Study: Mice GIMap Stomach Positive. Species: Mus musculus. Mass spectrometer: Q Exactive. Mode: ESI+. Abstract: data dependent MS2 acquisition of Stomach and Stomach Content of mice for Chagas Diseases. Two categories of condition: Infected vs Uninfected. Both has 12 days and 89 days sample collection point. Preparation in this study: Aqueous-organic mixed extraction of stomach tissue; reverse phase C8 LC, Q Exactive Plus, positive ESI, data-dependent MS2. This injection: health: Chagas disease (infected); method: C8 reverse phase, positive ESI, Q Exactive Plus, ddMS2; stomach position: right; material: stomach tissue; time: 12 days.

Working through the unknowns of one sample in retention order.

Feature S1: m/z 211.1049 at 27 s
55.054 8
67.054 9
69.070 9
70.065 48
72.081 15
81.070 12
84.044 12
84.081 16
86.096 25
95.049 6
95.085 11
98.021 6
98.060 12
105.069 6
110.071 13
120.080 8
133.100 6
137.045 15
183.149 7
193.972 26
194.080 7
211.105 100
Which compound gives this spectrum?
Best ion formula, uncertain: C8H16N2NaO3+. (p = 0.51).
Peak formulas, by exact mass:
  m/z 55.054 C4H7+
  m/z 67.054 C5H7+
  m/z 69.070 C5H9+
  m/z 70.065 C4H8N+
  m/z 72.081 C4H10N+
  m/z 81.070 C6H9+
  m/z 84.044 C4H6NO+
  m/z 84.081 C5H10N+
  m/z 86.096 C5H12N+
  m/z 95.049 C6H7O+
  m/z 95.085 C7H11+
  m/z 98.021 C2H5NNaO2+
  m/z 98.060 C5H8NO+
  m/z 105.069 C8H9+
  m/z 120.080 C8H10N+ (H6NNaO3 lost)
  m/z 211.105 precursor

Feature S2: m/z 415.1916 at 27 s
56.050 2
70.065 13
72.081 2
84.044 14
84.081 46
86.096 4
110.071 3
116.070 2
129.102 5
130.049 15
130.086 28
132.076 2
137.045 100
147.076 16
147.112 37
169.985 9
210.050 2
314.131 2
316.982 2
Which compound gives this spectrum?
Low-mass fragments fit 147.112 C6H15N2O2+, 147.076 C5H11N2O3+, 137.045 C5H5N4O+, 130.086 C6H12NO2+, 130.049 C5H8NO3+, 84.081 C5H10N+, 84.044 C4H6NO+, 70.065 C4H8N+. Often a marker: 84.081 (lysine or pipecolate immonium); isomers are possible. Ranked ion formulas (unconfirmed): C16H35N2O6S2+ 0.10.

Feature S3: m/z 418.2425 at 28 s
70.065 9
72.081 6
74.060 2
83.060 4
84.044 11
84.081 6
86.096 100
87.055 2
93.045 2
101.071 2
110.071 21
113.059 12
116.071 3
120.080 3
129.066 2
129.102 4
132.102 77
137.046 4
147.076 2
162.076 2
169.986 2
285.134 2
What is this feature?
Best ion formula, uncertain: C20H36NO8+. (p = 0.57).
Peak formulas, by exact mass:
  m/z 70.065 C4H8N+
  m/z 72.081 C4H10N+
  m/z 84.044 C4H6NO+
  m/z 84.081 C5H10N+
  m/z 86.096 C5H12N+
  m/z 113.059 C6H9O2+
  m/z 132.102 C6H14NO2+

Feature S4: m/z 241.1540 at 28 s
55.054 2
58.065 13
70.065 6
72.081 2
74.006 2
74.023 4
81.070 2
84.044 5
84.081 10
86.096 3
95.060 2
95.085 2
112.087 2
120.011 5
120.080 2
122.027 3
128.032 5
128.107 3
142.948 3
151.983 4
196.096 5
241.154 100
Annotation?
Best ion formula, uncertain: C12H21N2O3+. (p = 0.78).
Peak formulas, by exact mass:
  m/z 55.054 C4H7+
  m/z 58.065 C3H8N+
  m/z 70.065 C4H8N+
  m/z 72.081 C4H10N+
  m/z 74.023 C2H4NO2+
  m/z 81.070 C6H9+
  m/z 84.044 C4H6NO+
  m/z 84.081 C5H10N+
  m/z 86.096 C5H12N+
  m/z 95.060 C5H7N2+
  m/z 95.085 C7H11+
  m/z 120.080 C8H10N+
  m/z 128.107 C7H14NO+
  m/z 196.096 C10H14NO3+ (C2H7N lost)
  m/z 241.154 precursor

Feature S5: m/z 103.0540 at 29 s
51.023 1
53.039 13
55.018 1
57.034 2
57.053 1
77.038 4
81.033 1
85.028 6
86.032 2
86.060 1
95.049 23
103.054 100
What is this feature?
The ion is C8H7+.

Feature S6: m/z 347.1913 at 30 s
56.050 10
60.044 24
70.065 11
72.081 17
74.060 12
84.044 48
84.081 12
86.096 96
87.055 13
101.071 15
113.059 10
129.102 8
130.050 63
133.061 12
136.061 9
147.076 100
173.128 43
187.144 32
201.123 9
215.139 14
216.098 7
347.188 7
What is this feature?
C14H27N4O6+; most likely C14H26N4O6 as [M+H]+. No structure assigned. Likely class: Polypeptides. (p = 0.99).
Candidates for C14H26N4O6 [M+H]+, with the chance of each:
  Leu-Ser-Gln, CC(C)CC(N)C(=O)NC(CO)C(=O)NC(CCC(N)=O)C(=O)O: 0.08
  Ser-Leu-Gln, CC(C)CC(NC(=O)C(N)CO)C(=O)NC(CCC(N)=O)C(=O)O: 0.06
  none of these: 0.86
Peak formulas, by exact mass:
  m/z 56.050 C3H6N+
  m/z 60.044 C2H6NO+
  m/z 70.065 C4H8N+
  m/z 72.081 C4H10N+
  m/z 74.060 C3H8NO+
  m/z 84.044 C4H6NO+
  m/z 84.081 C5H10N+
  m/z 86.096 C5H12N+
  m/z 87.055 C3H7N2O+
  m/z 101.071 C4H9N2O+
  m/z 113.059 C6H9O2+
  m/z 129.102 C6H13N2O+
  m/z 130.050 C5H8NO3+
  m/z 133.061 C4H9N2O3+
  m/z 147.076 C5H11N2O3+
  m/z 173.128 C8H17N2O2+
  m/z 187.144 C9H19N2O2+
  m/z 201.123 C9H17N2O3+
  m/z 215.139 C10H19N2O3+
  m/z 216.098 C8H14N3O4+
  m/z 347.188 precursor

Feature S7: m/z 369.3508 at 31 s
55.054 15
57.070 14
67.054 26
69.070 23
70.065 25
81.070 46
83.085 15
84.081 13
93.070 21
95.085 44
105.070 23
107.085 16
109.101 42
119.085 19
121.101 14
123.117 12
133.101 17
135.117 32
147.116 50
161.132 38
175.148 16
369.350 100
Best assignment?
Low-mass fragments fit 161.132 C12H17+, 147.116 C11H15+, 135.117 C10H15+, 133.101 C10H13+, 123.117 C9H15+, 121.101 C9H13+, 119.085 C9H11+, 109.101 C8H13+, 107.085 C8H11+, 105.070 C8H9+, 95.085 C7H11+, 93.070 C7H9+, 84.081 C5H10N+, 83.085 C6H11+, 81.070 C6H9+, 70.065 C4H8N+, 69.070 C5H9+, 67.054 C5H7+, 57.070 C4H9+, 55.054 C4H7+. Often a marker: 84.081 (lysine or pipecolate immonium), 70.065 (proline immonium); isomers are possible.

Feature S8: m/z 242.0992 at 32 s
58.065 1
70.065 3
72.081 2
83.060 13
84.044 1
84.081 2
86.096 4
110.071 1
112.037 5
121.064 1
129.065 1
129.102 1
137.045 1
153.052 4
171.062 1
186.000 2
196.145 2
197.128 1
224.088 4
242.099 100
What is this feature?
[M+Na]+ of C9H17NO5, probably pantothenic acid, CC(C)(CO)C(O)C(=O)NCCC(=O)O. Likely class: Organooxygen compounds. (p = 0.86).
Candidates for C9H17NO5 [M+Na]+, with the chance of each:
  pantothenic acid, CC(C)(CO)C(O)C(=O)NCCC(=O)O: 0.86
  none of these: 0.14
Peak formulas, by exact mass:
  m/z 58.065 C3H8N+
  m/z 70.065 C4H8N+
  m/z 72.081 C4H10N+
  m/z 84.044 C4H6NO+
  m/z 84.081 C5H10N+
  m/z 86.096 C5H12N+
  m/z 112.037 C3H7NNaO2+
  m/z 121.064 C8H9O+
  m/z 153.052 C6H10NaO3+ (C3H7NO2 lost)
  m/z 171.062 C6H12NaO4+ (C3H5NO lost)
  m/z 224.088 C9H15NNaO4+ (H2O lost)
  m/z 242.099 precursor

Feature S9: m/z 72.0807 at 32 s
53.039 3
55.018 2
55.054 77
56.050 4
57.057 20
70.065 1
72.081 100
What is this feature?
The ion is C4H10N+. May be an in-source fragment. (p = 1.00).
Peak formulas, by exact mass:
  m/z 55.054 C4H7+ (NH3 lost)
  m/z 56.050 C3H6N+ (CH4 lost)
  m/z 72.081 precursor

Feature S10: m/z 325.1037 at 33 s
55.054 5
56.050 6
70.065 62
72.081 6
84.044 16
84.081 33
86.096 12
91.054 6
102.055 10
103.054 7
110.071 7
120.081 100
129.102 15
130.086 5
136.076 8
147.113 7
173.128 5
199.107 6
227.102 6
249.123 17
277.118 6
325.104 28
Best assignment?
Low-mass fragments fit 136.076 C8H10NO+, 130.086 C6H12NO2+, 129.102 C6H13N2O+, 120.081 C8H10N+, 110.071 C5H8N3+, 103.054 C8H7+, 102.055 C4H8NO2+, 91.054 C7H7+, 86.096 C5H12N+, 84.081 C5H10N+, 84.044 C4H6NO+, 72.081 C4H10N+, 70.065 C4H8N+, 56.050 C3H6N+. Often a marker: 120.081 (phenylalanine immonium), 84.081 (lysine or pipecolate immonium), 84.044 (glutamate or glutamine fragment); isomers are possible.

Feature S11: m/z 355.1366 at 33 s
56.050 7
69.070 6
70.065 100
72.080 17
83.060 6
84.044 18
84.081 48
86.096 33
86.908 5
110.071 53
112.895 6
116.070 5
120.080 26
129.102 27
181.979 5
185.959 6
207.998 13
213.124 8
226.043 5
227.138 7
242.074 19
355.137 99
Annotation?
C13H24KN4O5+; most likely C13H24N4O5 as [M+K]+. No structure assigned. This ion alone may not settle the call. (p = 0.86).
Peak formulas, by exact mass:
  m/z 56.050 C3H6N+
  m/z 69.070 C5H9+
  m/z 70.065 C4H8N+
  m/z 72.080 C4H10N+
  m/z 83.060 C4H7N2+
  m/z 84.044 C4H6NO+
  m/z 84.081 C5H10N+
  m/z 86.096 C5H12N+
  m/z 110.071 C5H8N3+
  m/z 116.070 C5H10NO2+
  m/z 120.080 C8H10N+
  m/z 129.102 C6H13N2O+
  m/z 213.124 C10H17N2O3+
  m/z 227.138 C11H19N2O3+
  m/z 355.137 precursor

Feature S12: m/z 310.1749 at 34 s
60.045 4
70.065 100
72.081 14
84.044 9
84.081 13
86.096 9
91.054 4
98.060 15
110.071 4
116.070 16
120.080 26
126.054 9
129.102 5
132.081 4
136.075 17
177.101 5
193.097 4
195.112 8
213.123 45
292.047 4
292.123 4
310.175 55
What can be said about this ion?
[M+H]+ of C15H23N3O4; a weak lead is Pro-Pro-Pro, O=C(O)C1CCCN1C(=O)C1CCCN1C(=O)C1CCCN1 or something close to it. Likely class: Polypeptides. (p = 0.69).
Candidates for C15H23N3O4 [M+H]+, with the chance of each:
  Pro-Pro-Pro, O=C(O)C1CCCN1C(=O)C1CCCN1C(=O)C1CCCN1: 0.69
  none of these: 0.31
Peak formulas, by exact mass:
  m/z 70.065 C4H8N+
  m/z 72.081 C4H10N+
  m/z 84.044 C4H6NO+
  m/z 84.081 C5H10N+
  m/z 86.096 C5H12N+
  m/z 98.060 C5H8NO+
  m/z 116.070 C5H10NO2+
  m/z 120.080 C8H10N+
  m/z 126.054 C6H8NO2+
  m/z 129.102 C6H13N2O+
  m/z 136.075 C8H10NO+
  m/z 177.101 C10H13N2O+
  m/z 193.097 C10H13N2O2+
  m/z 195.112 C10H15N2O2+
  m/z 213.123 C10H17N2O3+ (C5H7NO lost)
  m/z 310.175 precursor

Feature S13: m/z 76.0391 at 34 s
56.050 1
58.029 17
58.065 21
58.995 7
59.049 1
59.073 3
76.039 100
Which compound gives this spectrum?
The ion is C2H6NO2+.

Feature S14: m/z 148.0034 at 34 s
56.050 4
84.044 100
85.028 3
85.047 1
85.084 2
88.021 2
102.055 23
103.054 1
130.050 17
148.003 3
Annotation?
The ion is C2H7NNaO3S+. This ion alone may not settle the call. Some main peaks are unassigned, so the spectrum may be mixed.

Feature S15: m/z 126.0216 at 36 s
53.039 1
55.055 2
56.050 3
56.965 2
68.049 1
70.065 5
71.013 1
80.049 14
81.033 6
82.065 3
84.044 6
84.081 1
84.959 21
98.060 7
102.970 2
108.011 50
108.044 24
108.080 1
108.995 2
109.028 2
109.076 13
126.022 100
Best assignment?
[M+H]+ of C2H7NO3S, probably Taurine, NCCS(=O)(=O)O.

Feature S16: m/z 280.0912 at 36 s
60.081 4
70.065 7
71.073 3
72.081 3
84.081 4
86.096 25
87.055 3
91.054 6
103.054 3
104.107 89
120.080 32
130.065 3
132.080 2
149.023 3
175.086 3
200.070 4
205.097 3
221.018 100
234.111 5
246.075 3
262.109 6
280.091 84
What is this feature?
[M+Na]+ of C8H20NO6P, probably Glycero-3-phosphocholine, C[N+](C)(C)CCOP(=O)([O-])OCC(O)CO. Likely class: Glycerophospholipids. (p = 0.84).
Candidates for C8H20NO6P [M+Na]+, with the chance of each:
  Glycero-3-phosphocholine, C[N+](C)(C)CCOP(=O)([O-])OCC(O)CO: 0.84
  beta-glycerylphosphocholine, C[N+](C)(C)CCOP(=O)([O-])OC(CO)CO: 0.04
  none of these: 0.12
Peak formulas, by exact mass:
  m/z 70.065 C4H8N+
  m/z 86.096 C5H12N+
  m/z 91.054 C7H7+
  m/z 104.107 C5H14NO+ choline
  m/z 120.080 C8H10N+
  m/z 221.018 C5H11NaO6P+ (*CCOP(=O)([O-])OCC(O)CO)
  m/z 280.091 precursor

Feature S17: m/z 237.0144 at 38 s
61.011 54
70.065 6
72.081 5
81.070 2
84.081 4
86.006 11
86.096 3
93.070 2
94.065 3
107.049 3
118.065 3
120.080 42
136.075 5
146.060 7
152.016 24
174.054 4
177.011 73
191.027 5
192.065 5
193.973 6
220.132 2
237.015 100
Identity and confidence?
[M+H]+ of C10H8N2OS2; best candidate, uncertain: 2-(4,5-dihydro-1,3-thiazol-2-yl)-1,3-benzothiazol-6-ol, Oc1ccc2nc(C3=NCCS3)sc2c1. Likely class: Benzothiazoles. (p = 0.54).
Candidates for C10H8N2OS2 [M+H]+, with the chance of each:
  2-(4,5-dihydro-1,3-thiazol-2-yl)-1,3-benzothiazol-6-ol, Oc1ccc2nc(C3=NCCS3)sc2c1: 0.54
  2-(4,5-dihydro-1,3-thiazol-2-yl)-1,2-benzothiazol-3-one, O=c1c2ccccc2sn1C1=NCCS1: 0.07
  2-(4,5-dihydro-1,3-thiazol-2-yl)-1,3-benzothiazol-4-ol, Oc1cccc2sc(C3=NCCS3)nc12: 0.03
  none of these: 0.36
Peak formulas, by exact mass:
  m/z 61.011 C2H5S+
  m/z 86.006 C3H4NS+
  m/z 118.065 C8H8N+
  m/z 146.060 C9H8NO+ (CHNS2 lost)
  m/z 152.016 C7H6NOS+ (C3H3NS lost)
  m/z 177.011 C8H5N2OS+ (C2H4S lost)
  m/z 191.027 C9H7N2OS+ (CH2S lost)
  m/z 237.015 precursor

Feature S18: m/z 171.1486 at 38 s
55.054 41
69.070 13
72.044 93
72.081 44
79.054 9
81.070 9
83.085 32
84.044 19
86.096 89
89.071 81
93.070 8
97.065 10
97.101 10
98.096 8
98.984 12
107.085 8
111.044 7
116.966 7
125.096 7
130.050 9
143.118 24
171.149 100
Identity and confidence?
C9H19N2O+; most likely C9H18N2O as [M+H]+. No structure assigned. (p = 0.88).
Candidates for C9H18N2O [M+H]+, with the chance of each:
  3-Cyclohexyl-1,1-dimethylurea, CN(C)C(=O)NC1CCCCC1: 0.15
  [(E)-hex-2-enyl] N,N-dimethylcarbamimidate, CCCC=CCOC(=N)N(C)C: 0.04
  none of these: 0.81
Peak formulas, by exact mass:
  m/z 55.054 C4H7+
  m/z 69.070 C5H9+
  m/z 72.044 C3H6NO+ (C6H13N lost)
  m/z 72.081 C4H10N+ (C5H9NO lost)
  m/z 79.054 C6H7+ (C3H12N2O lost)
  m/z 81.070 C6H9+ (C3H10N2O lost)
  m/z 83.085 C6H11+ (C3H8N2O lost)
  m/z 84.044 C4H6NO+ (C5H13N lost)
  m/z 86.096 C5H12N+ (C4H7NO lost)
  m/z 89.071 C3H9N2O+ (C6H10 lost)
  m/z 93.070 C7H9+ (C2H10N2O lost)
  m/z 97.065 C6H9O+ (C3H10N2 lost)
  m/z 97.101 C7H13+ (C2H6N2O lost)
  m/z 98.096 C6H12N+ (C3H7NO lost)
  m/z 107.085 C8H11+ (CH8N2O lost)
  m/z 125.096 C8H13O+ (CH6N2 lost)
  m/z 143.118 C7H15N2O+ (C2H4 lost)
  m/z 171.149 precursor

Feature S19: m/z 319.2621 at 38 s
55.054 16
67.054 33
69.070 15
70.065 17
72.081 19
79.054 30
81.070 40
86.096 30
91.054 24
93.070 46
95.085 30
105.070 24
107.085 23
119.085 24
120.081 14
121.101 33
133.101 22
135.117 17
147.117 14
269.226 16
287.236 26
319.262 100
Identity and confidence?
Precursor loses CH4O to 287.236. Low-mass fragments fit 147.117 C11H15+, 135.117 C10H15+, 133.101 C10H13+, 121.101 C9H13+, 119.085 C9H11+, 107.085 C8H11+, 105.070 C8H9+, 95.085 C7H11+, 93.070 C7H9+, 91.054 C7H7+, 86.096 C5H12N+, 81.070 C6H9+, 79.054 C6H7+, 72.081 C4H10N+, 70.065 C4H8N+, 69.070 C5H9+, 67.054 C5H7+, 55.054 C4H7+. Often a marker: 91.054 (benzyl or tropylium), 86.096 (leucine or isoleucine immonium), 70.065 (proline immonium); isomers are possible.

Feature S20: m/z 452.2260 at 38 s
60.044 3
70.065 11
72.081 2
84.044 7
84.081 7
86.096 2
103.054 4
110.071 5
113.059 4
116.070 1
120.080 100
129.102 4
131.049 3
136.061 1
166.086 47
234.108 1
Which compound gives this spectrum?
Low-mass fragments fit 120.080 C8H10N+, 84.081 C5H10N+, 84.044 C4H6NO+, 70.065 C4H8N+. Often a marker: 120.080 (phenylalanine immonium); isomers are possible.

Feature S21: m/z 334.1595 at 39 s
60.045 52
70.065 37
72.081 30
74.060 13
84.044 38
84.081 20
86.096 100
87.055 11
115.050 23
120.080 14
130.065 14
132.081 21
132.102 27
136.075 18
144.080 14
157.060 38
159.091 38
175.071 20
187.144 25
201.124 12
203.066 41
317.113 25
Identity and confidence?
[M+H]+ of C13H23N3O7; a weak lead is Ser-Asp-Ile, CCC(C)C(NC(=O)C(CC(=O)O)NC(=O)C(N)CO)C(=O)O or something close to it. Likely class: Polypeptides. (p = 0.51).
Candidates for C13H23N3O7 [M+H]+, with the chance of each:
  Ser-Asp-Ile, CCC(C)C(NC(=O)C(CC(=O)O)NC(=O)C(N)CO)C(=O)O: 0.28
  Ser-Asp-Leu, CC(C)CC(NC(=O)C(CC(=O)O)NC(=O)C(N)CO)C(=O)O: 0.07
  none of these: 0.65
Peak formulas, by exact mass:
  m/z 60.045 C2H6NO+
  m/z 70.065 C4H8N+
  m/z 72.081 C4H10N+
  m/z 74.060 C3H8NO+
  m/z 84.044 C4H6NO+
  m/z 84.081 C5H10N+
  m/z 86.096 C5H12N+
  m/z 87.055 C3H7N2O+
  m/z 115.050 C4H7N2O2+
  m/z 120.080 C8H10N+
  m/z 130.065 C9H8N+
  m/z 132.081 C9H10N+
  m/z 132.102 C6H14NO2+
  m/z 136.075 C8H10NO+
  m/z 144.080 C10H10N+
  m/z 157.060 C6H9N2O3+
  m/z 159.091 C10H11N2+
  m/z 175.071 C6H11N2O4+
  m/z 187.144 C9H19N2O2+
  m/z 201.124 C9H17N2O3+
  m/z 203.066 C7H11N2O5+

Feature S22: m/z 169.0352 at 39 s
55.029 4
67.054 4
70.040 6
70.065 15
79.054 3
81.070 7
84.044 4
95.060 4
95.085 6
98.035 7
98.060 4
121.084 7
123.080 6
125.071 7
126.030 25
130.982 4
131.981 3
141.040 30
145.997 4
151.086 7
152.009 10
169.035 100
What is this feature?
[M+H]+ of C5H4N4O3; best candidate, uncertain: Uric acid, O=c1[nH]c(=O)c2[nH]c(O)nc2[nH]1. (p = 0.58).
Candidates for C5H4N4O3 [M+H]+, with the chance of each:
  Uric acid, O=c1[nH]c(=O)c2[nH]c(O)nc2[nH]1: 0.58
  2,4-dihydro-1H-pyrazolo[4,3-d]pyrimidine-3,5,7-trione, O=c1[nH]c(=O)c2[nH][nH]c(=O)c2[nH]1: 0.04
  none of these: 0.38
Peak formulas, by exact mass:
  m/z 55.029 C2H3N2+
  m/z 98.035 C3H4N3O+ (C2HNO2 lost)
  m/z 126.030 C4H4N3O2+ (HNCO lost)
  m/z 141.040 C4H5N4O2+ (CO lost)
  m/z 169.035 precursor
